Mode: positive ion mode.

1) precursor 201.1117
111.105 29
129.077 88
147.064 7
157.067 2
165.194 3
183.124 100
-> Ion formula probably C10H17O4+. A better scan would help confirm this. Much of the strong signal is not assigned to this ion. Observed at 5.5 min.

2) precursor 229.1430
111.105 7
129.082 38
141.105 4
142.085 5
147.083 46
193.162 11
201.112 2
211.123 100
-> Ion formula probably C12H21O4+. A better scan would help confirm this. Much of the strong signal is not assigned to this ion. Observed at 5.5 min.

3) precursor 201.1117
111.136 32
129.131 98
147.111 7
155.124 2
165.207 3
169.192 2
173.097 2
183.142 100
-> Ion formula probably C10H17O4+. A better scan would help confirm this. Much of the strong signal is not assigned to this ion. Observed at 5.5 min.

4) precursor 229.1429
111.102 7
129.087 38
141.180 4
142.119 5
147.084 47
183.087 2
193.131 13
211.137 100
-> Ion formula probably C12H21O4+. A better scan would help confirm this. Much of the strong signal is not assigned to this ion. Observed at 5.5 min.

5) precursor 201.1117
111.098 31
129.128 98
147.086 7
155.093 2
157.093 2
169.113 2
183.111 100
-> Ion formula probably C10H17O4+. A better scan would help confirm this. Much of the strong signal is not assigned to this ion. Observed at 5.5 min.

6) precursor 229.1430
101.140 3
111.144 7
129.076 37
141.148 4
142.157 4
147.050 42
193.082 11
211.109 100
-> Composition C12H21O4+; not identified further. A better scan would help confirm this. Much of the strong signal is not assigned to this ion. Observed at 5.5 min.

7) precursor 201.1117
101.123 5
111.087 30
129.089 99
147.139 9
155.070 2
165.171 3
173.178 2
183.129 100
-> Ion formula probably C10H17O4+. A better scan would help confirm this. Much of the strong signal is not assigned to this ion. Observed at 5.5 min.

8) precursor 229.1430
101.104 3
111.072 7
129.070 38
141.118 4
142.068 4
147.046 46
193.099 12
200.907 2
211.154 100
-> Ion formula probably C12H21O4+. A better scan would help confirm this. Much of the strong signal is not assigned to this ion. Observed at 5.6 min.

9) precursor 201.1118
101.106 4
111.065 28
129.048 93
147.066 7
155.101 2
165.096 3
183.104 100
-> Ion formula probably C10H17O4+. A better scan would help confirm this. Observed at 5.6 min.

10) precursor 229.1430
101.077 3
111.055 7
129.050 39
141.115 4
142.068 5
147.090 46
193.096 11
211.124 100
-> Ion formula probably C12H21O4+. A better scan would help confirm this. Much of the strong signal is not assigned to this ion. Observed at 5.6 min.

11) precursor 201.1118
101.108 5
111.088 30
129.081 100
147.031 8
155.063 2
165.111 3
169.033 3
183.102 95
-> Ion formula probably C10H17O4+. A better scan would help confirm this. Much of the strong signal is not assigned to this ion. Observed at 5.6 min.

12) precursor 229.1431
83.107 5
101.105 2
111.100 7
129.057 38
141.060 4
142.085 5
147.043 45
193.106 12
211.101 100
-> Ion formula probably C12H21O4+. A better scan would help confirm this. Much of the strong signal is not assigned to this ion. Observed at 5.6 min.

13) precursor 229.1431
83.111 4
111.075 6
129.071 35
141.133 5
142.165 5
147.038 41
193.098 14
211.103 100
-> Composition C12H21O4+; not identified further. A better scan would help confirm this. Much of the strong signal is not assigned to this ion. Observed at 5.6 min.

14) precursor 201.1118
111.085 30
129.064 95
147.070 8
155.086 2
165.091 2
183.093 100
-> Ion formula probably C10H17O4+. The call may need more than this one scan. Much of the strong signal is not assigned to this ion. Observed at 5.6 min.

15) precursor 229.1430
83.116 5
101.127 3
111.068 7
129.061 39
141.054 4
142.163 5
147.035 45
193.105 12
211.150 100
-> Ion formula probably C12H21O4+. A better scan would help confirm this. Much of the strong signal is not assigned to this ion. Observed at 5.6 min.

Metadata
Source: Homo sapiens
Mass spectrometer: LTQ Orbitrap Velos (Thermo Scientific)
Material: maternal plasma
Study: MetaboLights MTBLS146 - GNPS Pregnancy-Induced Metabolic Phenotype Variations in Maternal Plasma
Keywords: Homo sapiens
MassIVE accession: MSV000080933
